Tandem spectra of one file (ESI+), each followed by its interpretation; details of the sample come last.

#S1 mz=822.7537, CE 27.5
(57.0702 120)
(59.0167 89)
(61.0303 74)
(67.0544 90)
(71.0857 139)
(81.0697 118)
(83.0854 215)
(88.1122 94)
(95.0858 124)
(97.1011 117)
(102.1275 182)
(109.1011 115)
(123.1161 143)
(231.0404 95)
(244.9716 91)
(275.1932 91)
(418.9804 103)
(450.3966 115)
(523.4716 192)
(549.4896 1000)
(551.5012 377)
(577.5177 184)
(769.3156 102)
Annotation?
Composition C51H100NO6+; not identified further. RT 27.3 min.

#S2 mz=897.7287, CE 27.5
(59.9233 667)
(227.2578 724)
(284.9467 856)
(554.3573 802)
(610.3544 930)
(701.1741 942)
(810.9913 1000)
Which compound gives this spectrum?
Composition C55H102KO6+; not identified further. This ion alone may not settle the call. Some main peaks are unassigned, so the spectrum may be mixed. RT 27.6 min.

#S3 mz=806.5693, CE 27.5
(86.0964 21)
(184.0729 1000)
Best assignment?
C46H81NO8P+; most likely C46H80NO8P as [M+H]+. No structure assigned. Class: Glycerophospholipids. RT 27.8 min.

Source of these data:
MS platform: Thermo Q Exactive Orbitrap
Sample: run type: pooled QC; method: positive mode; material: Heart; genotype: CHCHD10 S55L Het; chromatography: Reversed phase; Imtakt Cadenza CD-C18 (150 x 2.1mm, 3um); sample source: Heart
Data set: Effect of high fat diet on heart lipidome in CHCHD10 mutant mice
